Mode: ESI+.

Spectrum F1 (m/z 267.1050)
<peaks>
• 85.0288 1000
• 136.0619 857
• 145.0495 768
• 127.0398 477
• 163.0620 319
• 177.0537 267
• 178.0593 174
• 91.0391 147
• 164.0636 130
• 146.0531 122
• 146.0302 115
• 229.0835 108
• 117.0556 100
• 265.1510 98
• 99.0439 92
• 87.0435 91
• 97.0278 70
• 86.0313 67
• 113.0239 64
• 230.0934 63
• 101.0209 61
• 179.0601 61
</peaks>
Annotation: Low-mass fragments fit 113.0239 C5H5O3+, 99.0439 C5H7O2+, 91.0391 C3H7O3+, 87.0435 C4H7O2+, 85.0288 C4H5O2+. Formula: undetermined. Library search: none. RT = 0.6 min

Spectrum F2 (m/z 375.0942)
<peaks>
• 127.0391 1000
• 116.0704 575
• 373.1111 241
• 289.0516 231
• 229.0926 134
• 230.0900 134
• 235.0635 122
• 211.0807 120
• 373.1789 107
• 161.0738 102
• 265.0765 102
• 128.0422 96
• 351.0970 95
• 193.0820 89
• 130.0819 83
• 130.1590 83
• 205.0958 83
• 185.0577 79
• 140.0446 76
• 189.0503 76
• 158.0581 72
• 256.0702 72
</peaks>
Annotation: Ion formula probably C15H19O11+. This scan alone may not settle the call. RT = 0.7 min

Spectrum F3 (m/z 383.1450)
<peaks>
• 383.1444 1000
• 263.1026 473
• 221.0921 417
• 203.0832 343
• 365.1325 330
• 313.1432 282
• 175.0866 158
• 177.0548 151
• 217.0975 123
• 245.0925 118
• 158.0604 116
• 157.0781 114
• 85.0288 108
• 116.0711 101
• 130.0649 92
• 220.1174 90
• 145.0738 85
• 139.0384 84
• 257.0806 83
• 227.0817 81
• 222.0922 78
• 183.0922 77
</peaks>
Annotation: C17H23N2O8+; most likely C17H22N2O8 as [M+H]+. No structure assigned. Estimated probability 0.77. RT = 0.7 min.
Peak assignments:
- 85.0288 C4H5O2+
- 116.0711 C5H10NO2+
- 130.0649 C9H8N+
- 139.0384 C7H7O3+
- 158.0604 C10H8NO+
- 175.0866 C10H11N2O+
- 177.0548 C10H9O3+
- 183.0922 C12H11N2+
- 217.0975 C12H13N2O2+ loss of C5H10O6
- 220.1174 C9H18NO5+ loss of C8H5NO3
- 221.0921 C11H13N2O3+ loss of C6H10O5
- 245.0925 C13H13N2O3+ loss of C4H10O5
- 257.0806 C15H13O4+ loss of C2H10N2O4
- 263.1026 C13H15N2O4+ loss of C4H8O4
- 365.1325 C17H21N2O7+ loss of H2O
- 383.1444 precursor

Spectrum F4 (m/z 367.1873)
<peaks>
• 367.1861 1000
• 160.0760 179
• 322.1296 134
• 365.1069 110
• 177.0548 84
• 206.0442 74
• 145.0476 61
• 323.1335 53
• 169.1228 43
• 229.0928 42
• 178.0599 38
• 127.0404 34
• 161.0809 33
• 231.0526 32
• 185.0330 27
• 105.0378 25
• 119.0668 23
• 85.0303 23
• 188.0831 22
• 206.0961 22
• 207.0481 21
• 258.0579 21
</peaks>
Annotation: C18H27N2O6+; most likely C18H26N2O6 as [M+H]+. No structure assigned. This scan alone may not settle the call. Estimated probability 0.90. RT = 0.7 min.
Chance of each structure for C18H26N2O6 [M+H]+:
- CN(C)CCc1c[nH]c2ccc(OC3OC(CO)C(O)C(O)C3O)cc12: 0.40
- CN(C)CCc1c[nH]c2cc(OC3OC(CO)C(O)C(O)C3O)ccc12: 0.15
- CN(C)CCc1c[nH]c2cccc(OC3(CO)OC(CO)C(O)C3O)c12: 0.04
- none of these: 0.41
Peak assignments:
- 160.0760 C10H10NO+
- 169.1228 C10H17O2+ loss of C8H10N2O4
- 177.0548 C10H9O3+ loss of C8H18N2O3
- 188.0831 C12H12O2+•
- 206.0442 C10H8NO4+ loss of C8H19NO2
- 206.0961 C15H12N+ loss of C3H15NO6
- 322.1296 C16H20NO6+ loss of C2H7N
- 367.1861 precursor

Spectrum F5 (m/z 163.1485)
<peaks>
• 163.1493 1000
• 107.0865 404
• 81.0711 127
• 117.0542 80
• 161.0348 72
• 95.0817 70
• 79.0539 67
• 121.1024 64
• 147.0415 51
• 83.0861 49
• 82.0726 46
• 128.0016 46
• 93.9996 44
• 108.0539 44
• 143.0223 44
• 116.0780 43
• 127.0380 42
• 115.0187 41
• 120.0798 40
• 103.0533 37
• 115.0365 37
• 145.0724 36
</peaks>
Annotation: Ion formula probably C12H19+. RT = 0.7 min

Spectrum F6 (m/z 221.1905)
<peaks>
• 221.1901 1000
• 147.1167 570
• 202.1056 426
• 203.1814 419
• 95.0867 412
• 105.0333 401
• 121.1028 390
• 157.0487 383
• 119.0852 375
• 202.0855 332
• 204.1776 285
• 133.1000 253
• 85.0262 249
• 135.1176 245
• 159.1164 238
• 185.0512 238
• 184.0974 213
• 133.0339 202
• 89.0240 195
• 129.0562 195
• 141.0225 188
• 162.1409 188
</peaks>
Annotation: The ion is C15H25O+. Some main peaks are unassigned, so the spectrum may be mixed. RT = 0.6 min

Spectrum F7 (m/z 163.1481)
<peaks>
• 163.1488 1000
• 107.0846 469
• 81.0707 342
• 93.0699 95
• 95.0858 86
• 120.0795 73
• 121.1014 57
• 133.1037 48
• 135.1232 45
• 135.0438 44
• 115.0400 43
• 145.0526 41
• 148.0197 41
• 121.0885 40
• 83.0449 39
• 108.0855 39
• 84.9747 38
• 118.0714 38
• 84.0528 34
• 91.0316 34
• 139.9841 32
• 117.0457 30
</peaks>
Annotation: Mass differences fit C3H6 to 121.1014, C4H8 to 107.0846, C5H8 to 95.0858. Low-mass fragments fit 121.1014 C9H13+, 95.0858 C7H11+, 93.0699 C7H9+. Formula: undetermined. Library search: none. RT = 0.7 min

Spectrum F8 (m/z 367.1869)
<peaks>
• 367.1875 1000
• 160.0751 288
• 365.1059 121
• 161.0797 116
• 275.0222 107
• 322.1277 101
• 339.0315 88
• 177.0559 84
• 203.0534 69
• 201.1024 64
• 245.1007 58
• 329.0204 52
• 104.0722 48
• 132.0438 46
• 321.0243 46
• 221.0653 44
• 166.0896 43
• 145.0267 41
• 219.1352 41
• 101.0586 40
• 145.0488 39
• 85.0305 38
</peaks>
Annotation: Ion formula probably C18H27N2O6+. RT = 0.6 min

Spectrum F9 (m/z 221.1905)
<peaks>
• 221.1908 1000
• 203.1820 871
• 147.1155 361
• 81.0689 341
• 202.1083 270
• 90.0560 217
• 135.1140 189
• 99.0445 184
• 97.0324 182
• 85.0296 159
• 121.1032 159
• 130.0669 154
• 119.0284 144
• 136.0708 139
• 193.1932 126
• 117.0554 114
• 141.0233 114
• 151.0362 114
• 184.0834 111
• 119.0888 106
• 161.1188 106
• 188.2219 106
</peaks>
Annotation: Ion formula probably C15H25O+. RT = 0.7 min

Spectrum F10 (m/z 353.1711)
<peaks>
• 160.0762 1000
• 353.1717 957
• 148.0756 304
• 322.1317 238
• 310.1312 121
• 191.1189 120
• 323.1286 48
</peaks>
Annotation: Ion formula probably C17H25N2O6+. This scan alone may not settle the call. Estimated probability 0.73. RT = 0.6 min.
Peak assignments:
- 148.0756 C9H10NO+
- 160.0762 C10H10NO+ loss of C7H15NO5
- 353.1717 precursor

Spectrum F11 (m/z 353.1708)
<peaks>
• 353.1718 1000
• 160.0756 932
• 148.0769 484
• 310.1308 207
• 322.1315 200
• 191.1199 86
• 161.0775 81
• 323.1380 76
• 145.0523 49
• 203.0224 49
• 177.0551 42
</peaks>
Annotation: Ion formula probably C17H25N2O6+. This scan alone may not settle the call. Estimated probability 0.73. RT = 0.6 min.
Peak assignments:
- 160.0756 C10H10NO+ loss of C7H15NO5
- 177.0551 C10H9O3+ loss of C7H16N2O3
- 353.1718 precursor

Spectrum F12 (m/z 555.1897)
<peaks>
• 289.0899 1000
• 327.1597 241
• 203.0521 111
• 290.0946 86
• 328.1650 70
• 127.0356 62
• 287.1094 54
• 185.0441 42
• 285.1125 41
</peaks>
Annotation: Ion formula probably C20H36NaO16+. Estimated probability 0.78. RT = 0.6 min.
Peak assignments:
- 127.0356 C4H8NaO3+
- 185.0441 C8H9O5+
- 203.0521 C6H12NaO6+
- 285.1125 C17H17O4+
- 287.1094 C11H20NaO7+
- 289.0899 C10H18NaO8+

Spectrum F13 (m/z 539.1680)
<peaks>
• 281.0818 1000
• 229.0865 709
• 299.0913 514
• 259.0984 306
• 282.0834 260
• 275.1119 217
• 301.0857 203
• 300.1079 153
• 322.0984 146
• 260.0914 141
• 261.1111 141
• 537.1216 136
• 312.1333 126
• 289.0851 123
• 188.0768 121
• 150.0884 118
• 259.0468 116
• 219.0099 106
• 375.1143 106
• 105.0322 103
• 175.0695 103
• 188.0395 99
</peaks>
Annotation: Ion formula probably C30H28NaO8+. Estimated probability 0.59. RT = 0.7 min.
Peak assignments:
- 219.0099 C5H8NaO8+
- 229.0865 C14H13O3+
- 261.1111 C15H17O4+
- 275.1119 C12H19O7+
- 281.0818 C17H13O4+
- 289.0851 C19H13O3+
- 299.0913 C17H15O5+
- 301.0857 C20H13O3+
- 312.1333 C17H21NaO4+•
- 322.0984 C23H14O2+•

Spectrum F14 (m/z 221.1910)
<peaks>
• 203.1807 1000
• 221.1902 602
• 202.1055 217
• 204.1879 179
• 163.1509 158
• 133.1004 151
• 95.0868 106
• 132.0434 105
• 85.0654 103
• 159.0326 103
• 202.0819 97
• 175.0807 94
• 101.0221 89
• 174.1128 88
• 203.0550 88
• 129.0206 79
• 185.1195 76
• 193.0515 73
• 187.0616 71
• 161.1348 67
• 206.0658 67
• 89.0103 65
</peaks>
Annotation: The ion is C15H25O+. This scan alone may not settle the call. RT = 0.7 min

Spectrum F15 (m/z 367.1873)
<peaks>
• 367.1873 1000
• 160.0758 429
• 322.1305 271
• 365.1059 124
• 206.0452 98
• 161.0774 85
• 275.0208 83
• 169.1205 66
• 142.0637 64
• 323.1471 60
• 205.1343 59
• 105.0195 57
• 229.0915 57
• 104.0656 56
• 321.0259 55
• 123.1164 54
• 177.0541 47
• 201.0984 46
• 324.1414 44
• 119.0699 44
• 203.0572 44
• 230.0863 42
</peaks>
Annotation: The ion is C18H27N2O6+. This scan alone may not settle the call. RT = 0.6 min

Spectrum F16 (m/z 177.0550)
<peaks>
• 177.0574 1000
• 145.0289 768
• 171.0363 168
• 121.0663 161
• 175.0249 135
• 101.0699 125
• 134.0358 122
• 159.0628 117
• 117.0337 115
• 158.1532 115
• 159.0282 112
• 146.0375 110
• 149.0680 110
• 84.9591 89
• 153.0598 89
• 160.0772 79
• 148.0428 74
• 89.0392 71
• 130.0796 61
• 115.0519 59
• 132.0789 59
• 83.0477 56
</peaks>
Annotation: Mass differences fit CH4O to 145.0289, C2H4O2 to 117.0337. Low-mass fragments fit 89.0392 C7H5+. Formula: undetermined. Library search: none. RT = 0.6 min

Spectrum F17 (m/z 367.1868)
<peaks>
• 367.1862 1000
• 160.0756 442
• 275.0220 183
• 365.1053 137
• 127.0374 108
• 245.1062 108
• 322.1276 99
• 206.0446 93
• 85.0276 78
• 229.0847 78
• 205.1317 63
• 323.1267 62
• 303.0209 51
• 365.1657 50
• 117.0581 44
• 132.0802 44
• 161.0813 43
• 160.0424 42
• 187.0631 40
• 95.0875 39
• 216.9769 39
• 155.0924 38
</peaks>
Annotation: The ion is C18H27N2O6+. This scan alone may not settle the call. RT = 0.6 min

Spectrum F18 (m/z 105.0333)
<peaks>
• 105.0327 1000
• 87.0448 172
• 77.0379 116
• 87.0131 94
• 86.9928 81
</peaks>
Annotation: The ion is C7H5O+. This scan alone may not settle the call. RT = 0.7 min

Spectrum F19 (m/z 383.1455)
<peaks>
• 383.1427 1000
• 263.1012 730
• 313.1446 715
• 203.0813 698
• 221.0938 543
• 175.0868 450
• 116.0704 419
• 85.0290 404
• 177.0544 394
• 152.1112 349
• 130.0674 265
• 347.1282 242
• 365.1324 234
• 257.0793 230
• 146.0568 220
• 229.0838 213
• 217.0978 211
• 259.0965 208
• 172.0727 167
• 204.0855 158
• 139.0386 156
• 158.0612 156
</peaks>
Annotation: C17H23N2O8+; most likely C17H22N2O8 as [M+H]+. No structure assigned. This scan alone may not settle the call. Estimated probability 0.86. RT = 0.6 min.
Peak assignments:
- 85.0290 C4H5O2+
- 116.0704 C5H10NO2+
- 139.0386 C7H7O3+
- 175.0868 C10H11N2O+
- 177.0544 C10H9O3+
- 203.0813 C11H11N2O2+ loss of C6H12O6
- 217.0978 C12H13N2O2+ loss of C5H10O6
- 259.0965 C15H15O4+ loss of C2H8N2O4
- 263.1012 C13H15N2O4+ loss of C4H8O4
- 365.1324 C17H21N2O7+ loss of H2O
- 383.1427 precursor

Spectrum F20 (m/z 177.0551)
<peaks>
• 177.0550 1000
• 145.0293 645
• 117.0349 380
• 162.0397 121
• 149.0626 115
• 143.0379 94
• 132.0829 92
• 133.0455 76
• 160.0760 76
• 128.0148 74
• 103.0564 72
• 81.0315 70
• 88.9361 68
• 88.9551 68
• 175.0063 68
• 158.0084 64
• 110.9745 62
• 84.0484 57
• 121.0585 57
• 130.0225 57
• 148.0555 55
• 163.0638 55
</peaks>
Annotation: Ion formula probably C10H9O3+. RT = 0.6 min

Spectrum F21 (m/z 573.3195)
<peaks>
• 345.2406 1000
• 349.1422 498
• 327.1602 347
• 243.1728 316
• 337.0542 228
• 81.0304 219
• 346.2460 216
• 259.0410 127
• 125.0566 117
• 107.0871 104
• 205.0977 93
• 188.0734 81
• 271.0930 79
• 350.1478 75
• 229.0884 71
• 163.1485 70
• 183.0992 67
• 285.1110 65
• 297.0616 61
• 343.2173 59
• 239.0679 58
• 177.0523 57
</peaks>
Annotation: Low-mass fragments fit 163.1485 C12H19+. Formula: undetermined. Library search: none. RT = 0.7 min

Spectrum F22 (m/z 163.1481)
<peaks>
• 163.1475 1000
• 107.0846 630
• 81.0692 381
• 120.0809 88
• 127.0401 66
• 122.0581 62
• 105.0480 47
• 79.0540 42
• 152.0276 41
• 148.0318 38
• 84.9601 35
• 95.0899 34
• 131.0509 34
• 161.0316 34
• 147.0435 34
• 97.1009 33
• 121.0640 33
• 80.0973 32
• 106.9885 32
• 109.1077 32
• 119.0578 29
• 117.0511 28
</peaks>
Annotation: Mass differences fit C4H8 to 107.0846. Formula candidates: C12H19+ (36% of fragment height). If C12H19+: fragment formulas: 107.0846 C8H11+, 97.1009 C7H13+, 81.0692 C6H9+, 79.0540 C6H7+. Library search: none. RT = 0.7 min

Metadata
Organism: Citrus sinensis
Acquired on: maXis 4G
Preparation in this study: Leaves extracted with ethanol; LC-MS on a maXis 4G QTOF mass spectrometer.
Material: leaf
Extract: ethanol
Method: maXis 4G LC-MS
Data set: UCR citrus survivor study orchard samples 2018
Keywords: citrus, greening, HLB, leaf, orchard, florida
